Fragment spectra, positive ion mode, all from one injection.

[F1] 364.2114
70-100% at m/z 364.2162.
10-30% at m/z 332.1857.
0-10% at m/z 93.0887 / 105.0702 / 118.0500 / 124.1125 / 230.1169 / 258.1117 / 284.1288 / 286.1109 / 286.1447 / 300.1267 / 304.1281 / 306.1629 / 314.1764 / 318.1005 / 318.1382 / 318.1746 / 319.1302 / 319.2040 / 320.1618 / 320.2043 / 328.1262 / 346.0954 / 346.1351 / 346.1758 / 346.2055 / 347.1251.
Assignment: Precursor loses CH4O to 332.1857. Small ions: 118.0500 C4H8NO3+, 105.0702 C8H9+. Ranked ion formulas (unconfirmed): C20H30NO5+ 0.13. Observed at 4.1 min.

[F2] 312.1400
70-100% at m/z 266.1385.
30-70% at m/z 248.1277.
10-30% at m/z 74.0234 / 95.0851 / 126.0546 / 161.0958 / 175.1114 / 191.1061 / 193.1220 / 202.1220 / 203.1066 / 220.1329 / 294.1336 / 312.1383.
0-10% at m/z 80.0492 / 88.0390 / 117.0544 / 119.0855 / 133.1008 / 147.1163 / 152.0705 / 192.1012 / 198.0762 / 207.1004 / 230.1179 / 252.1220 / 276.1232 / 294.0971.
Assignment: Small ions: 133.1008 C10H13+, 126.0546 C6H8NO2+, 119.0855 C9H11+, 95.0851 C7H11+, 88.0390 C3H6NO2+, 80.0492 C5H6N+, 74.0234 C2H4NO2+. Observed at 4.3 min.

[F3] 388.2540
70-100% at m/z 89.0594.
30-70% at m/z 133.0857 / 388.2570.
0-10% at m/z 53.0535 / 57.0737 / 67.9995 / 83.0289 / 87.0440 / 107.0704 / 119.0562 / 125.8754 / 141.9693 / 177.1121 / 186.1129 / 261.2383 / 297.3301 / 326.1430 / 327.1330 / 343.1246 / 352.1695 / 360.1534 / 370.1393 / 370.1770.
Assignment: [M+NH4]+ of C16H34O9, probably Octaethylene glycol, OCCOCCOCCOCCOCCOCCOCCOCCO. Likely class: Organooxygen compounds. Observed at 4.4 min.
Possible structures for C16H34O9 [M+NH4]+ (probability): Octaethylene glycol, OCCOCCOCCOCCOCCOCCOCCOCCO: 0.89 | not listed: 0.11
Peak assignments: m/z 87.0440 C4H7O2+ | m/z 89.0594 C4H9O2+ from *CCOCCO | m/z 107.0704 C4H11O3+ from *OCCOCCO | m/z 133.0857 C6H13O3+ from *CCOCCOCCO | m/z 177.1121 C8H17O4+ from *CCOCCOCCOCCO | m/z 388.2570 precursor

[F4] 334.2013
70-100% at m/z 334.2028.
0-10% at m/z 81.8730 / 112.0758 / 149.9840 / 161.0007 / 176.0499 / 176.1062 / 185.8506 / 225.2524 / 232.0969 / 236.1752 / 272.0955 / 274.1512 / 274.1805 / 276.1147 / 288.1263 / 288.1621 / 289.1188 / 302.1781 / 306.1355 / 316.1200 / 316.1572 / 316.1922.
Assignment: C19H28NO4+; most likely C19H27NO4 as [M+H]+. No structure assigned. Observed at 3.6 min.

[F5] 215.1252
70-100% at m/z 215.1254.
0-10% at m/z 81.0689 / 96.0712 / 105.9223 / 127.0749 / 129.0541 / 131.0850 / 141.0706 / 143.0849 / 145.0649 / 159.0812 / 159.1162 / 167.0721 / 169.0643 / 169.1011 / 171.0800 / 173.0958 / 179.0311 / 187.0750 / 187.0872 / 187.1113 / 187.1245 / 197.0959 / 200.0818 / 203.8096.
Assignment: Unassigned. Observed at 4.5 min.

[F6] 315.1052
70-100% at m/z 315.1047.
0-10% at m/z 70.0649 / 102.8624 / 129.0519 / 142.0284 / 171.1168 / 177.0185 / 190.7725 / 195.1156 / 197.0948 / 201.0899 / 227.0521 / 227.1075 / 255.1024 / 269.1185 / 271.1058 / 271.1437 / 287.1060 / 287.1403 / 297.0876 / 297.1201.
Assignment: C12H20NaO8+; most likely C12H20O8 as [M+Na]+. No structure assigned. Observed at 3.8 min.
Possible structures for C12H20O8 [M+Na]+ (probability): bis[2-(2-hydroxyethoxy)ethyl] (Z)-but-2-enedioate, O=C(C=CC(=O)OCCOCCO)OCCOCCO: 0.24 | bis(2,3-dihydroxy-2-methylpropyl) (Z)-but-2-enedioate, CC(O)(CO)COC(=O)C=CC(=O)OCC(C)(O)CO: 0.09 | bis[(3S)-3,4-dihydroxybutyl] (E)-but-2-enedioate, O=C(C=CC(=O)OCCC(O)CO)OCCC(O)CO: 0.05 | bis[3-hydroxy-2-(hydroxymethyl)propyl] (E)-but-2-enedioate, O=C(C=CC(=O)OCC(CO)CO)OCC(CO)CO: 0.04 | not listed: 0.58
Peak assignments: m/z 129.0519 C4H10NaO3+ (loss of C8H10O5) | m/z 177.0185 C9H5O4+ (loss of C3H15NaO4) | m/z 227.0521 C8H12NaO6+ (loss of C4H8O2) | m/z 315.1047 precursor

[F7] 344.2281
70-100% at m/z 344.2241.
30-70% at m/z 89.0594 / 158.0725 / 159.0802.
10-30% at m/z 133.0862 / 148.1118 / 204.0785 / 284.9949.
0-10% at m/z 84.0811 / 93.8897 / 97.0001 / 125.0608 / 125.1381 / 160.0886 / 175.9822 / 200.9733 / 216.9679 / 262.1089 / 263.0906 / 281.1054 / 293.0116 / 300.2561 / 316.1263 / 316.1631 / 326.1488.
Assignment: Small ions: 133.0862 C6H13O3+, 89.0594 C4H9O2+, 84.0811 C5H10N+. Observed at 3.7 min.

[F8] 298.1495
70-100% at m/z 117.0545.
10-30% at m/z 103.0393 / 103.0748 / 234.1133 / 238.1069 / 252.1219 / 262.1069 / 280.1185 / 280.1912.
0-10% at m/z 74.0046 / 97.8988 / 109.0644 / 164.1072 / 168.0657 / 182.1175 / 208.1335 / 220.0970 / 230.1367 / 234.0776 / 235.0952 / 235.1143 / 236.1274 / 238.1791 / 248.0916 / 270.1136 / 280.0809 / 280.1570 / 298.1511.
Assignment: Best ion formula, uncertain: C11H24NO8+. Another ion of the same compound would help confirm this. Observed at 4.7 min.
Peak assignments: m/z 103.0393 C4H7O3+ (loss of C7H17NO5) | m/z 103.0748 C5H11O2+ (loss of C6H13NO6) | m/z 109.0644 C7H9O+ (loss of C4H15NO7) | m/z 117.0545 C5H9O3+ (loss of C6H15NO5) | m/z 164.1072 C10H14NO+ (loss of CH10O7) | m/z 168.0657 C8H10NO3+ (loss of C3H14O5) | m/z 182.1175 C10H16NO2+ (loss of CH8O6) | m/z 298.1511 precursor

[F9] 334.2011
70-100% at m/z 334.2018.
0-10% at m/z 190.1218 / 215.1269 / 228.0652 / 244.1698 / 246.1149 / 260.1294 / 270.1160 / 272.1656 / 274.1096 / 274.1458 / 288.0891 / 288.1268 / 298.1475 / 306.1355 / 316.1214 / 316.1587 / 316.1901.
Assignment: Tentatively Drotebanol, COc1ccc2c(c1OC)C13CCN(C)C(C2)C1(O)CCC(O)C3 (C19H27NO4, [M+H]+). Observed at 4.2 min.

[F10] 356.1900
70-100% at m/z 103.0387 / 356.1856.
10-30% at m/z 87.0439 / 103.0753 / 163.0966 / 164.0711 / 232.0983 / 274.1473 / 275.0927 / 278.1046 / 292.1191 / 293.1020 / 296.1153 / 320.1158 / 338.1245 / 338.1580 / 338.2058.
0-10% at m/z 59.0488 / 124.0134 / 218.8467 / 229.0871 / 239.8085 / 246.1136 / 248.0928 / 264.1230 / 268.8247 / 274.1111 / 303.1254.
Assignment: Small ions: 163.0966 C7H15O4+, 103.0753 C5H11O2+, 103.0387 C4H7O3+, 87.0439 C4H7O2+, 59.0488 C3H7O+. Observed at 4.0 min.

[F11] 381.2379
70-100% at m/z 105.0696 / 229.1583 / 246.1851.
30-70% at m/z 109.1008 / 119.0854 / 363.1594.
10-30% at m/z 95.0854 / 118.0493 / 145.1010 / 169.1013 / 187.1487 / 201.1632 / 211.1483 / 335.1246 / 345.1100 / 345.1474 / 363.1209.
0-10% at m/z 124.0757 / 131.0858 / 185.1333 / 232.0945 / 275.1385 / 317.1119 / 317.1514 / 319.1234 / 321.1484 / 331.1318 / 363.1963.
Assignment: Ranked ion formulas (unconfirmed): C20H33N2O5+ 0.54. The first would be C20H32N2O5 as [M+H]+. Under C20H33N2O5+: peaks explained: 246.1851 C16H24NO+, 229.1583 C16H21O+, 201.1632 C15H21+, 187.1487 C14H19+, 169.1013 C13H13+, 145.1010 C11H13+, 131.0858 C10H11+, 124.0757 C7H10NO+, 119.0854 C9H11+, 118.0493 C4H8NO3+, 109.1008 C8H13+, 105.0696 C8H9+, 95.0854 C7H11+. Observed at 4.2 min.

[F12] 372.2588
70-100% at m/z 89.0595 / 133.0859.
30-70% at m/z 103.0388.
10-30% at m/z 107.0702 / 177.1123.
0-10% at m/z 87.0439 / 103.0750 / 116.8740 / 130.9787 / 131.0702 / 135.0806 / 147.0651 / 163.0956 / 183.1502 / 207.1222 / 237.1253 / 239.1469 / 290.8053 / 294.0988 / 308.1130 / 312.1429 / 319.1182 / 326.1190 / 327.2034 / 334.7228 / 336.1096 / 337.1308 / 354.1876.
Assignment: C16H38NO8+; most likely C16H34O8 as [M+NH4]+. No structure assigned. Observed at 4.3 min.
Possible structures for C16H34O8 [M+NH4]+ (probability): CCOCCOCCOCCOCCOCCOCCOCCO: 0.13 | not listed: 0.87
Peak assignments: m/z 87.0439 C4H7O2+ | m/z 89.0595 C4H9O2+ | m/z 103.0388 C4H7O3+ | m/z 103.0750 C5H11O2+ | m/z 107.0702 C4H11O3+ | m/z 131.0702 C6H11O3+ | m/z 133.0859 C6H13O3+ | m/z 147.0651 C6H11O4+ | m/z 163.0956 C7H15O4+ | m/z 177.1123 C8H17O4+ (loss of C8H21NO4)

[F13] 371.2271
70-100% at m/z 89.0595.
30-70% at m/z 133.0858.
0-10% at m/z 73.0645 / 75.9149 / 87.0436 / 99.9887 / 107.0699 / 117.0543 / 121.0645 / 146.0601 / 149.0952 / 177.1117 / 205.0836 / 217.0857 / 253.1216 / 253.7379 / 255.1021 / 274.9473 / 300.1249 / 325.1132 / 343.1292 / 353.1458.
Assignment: [M+H]+ of C16H34O9, probably Octaethylene glycol, OCCOCCOCCOCCOCCOCCOCCOCCO. Observed at 4.9 min.
Possible structures for C16H34O9 [M+H]+ (probability): Octaethylene glycol, OCCOCCOCCOCCOCCOCCOCCOCCO: 0.77 | not listed: 0.23
Peak assignments: m/z 89.0595 C4H9O2+ from *CCOCCO | m/z 107.0699 C4H11O3+ from *OCCOCCO | m/z 133.0858 C6H13O3+ from *CCOCCOCCO | m/z 177.1117 C8H17O4+ from *CCOCCOCCOCCO

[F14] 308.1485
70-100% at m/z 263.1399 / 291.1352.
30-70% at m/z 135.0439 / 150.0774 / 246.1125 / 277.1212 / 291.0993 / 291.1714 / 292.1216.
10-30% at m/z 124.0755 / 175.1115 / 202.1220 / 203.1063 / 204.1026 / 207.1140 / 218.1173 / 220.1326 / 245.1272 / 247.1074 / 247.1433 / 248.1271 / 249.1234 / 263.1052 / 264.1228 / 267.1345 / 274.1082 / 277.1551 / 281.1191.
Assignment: Probably not a sample metabolite as such: calcium adduct ion, CaC10H26N3O5+. Observed at 4.9 min.

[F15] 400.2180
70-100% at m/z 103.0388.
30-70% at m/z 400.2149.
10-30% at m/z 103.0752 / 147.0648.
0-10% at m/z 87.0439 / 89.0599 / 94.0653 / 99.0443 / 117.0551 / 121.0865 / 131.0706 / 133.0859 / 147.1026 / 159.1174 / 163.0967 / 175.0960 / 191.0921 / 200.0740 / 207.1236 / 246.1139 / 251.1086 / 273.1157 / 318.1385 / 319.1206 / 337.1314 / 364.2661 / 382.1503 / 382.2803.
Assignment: Best ion formula, uncertain: C16H34NO10+. Likely class: Carboxylic acids and derivatives. Observed at 4.8 min.
Possible structures for C16H30O10 [M+NH4]+ (probability): COC(=O)CCOCCOCCOCCOCCOCCOCC(=O)O: 0.22 | COC(=O)COCCOCCOCCOCCOCCOCC(=O)OC: 0.06 | O=C(O)CCOCCOCCOCCOCCOCCOCCC(=O)O: 0.05 | not listed: 0.67
Peak assignments: m/z 87.0439 C4H7O2+ | m/z 89.0599 C4H9O2+ | m/z 99.0443 C5H7O2+ | m/z 103.0388 C4H7O3+ | m/z 103.0752 C5H11O2+ | m/z 121.0865 C5H13O3+ | m/z 131.0706 C6H11O3+ | m/z 133.0859 C6H13O3+ | m/z 147.0648 C6H11O4+ | m/z 163.0967 C7H15O4+ | m/z 400.2149 precursor

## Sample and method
Source given for the study: environmental samples
MS platform: Q Exactive
Preparation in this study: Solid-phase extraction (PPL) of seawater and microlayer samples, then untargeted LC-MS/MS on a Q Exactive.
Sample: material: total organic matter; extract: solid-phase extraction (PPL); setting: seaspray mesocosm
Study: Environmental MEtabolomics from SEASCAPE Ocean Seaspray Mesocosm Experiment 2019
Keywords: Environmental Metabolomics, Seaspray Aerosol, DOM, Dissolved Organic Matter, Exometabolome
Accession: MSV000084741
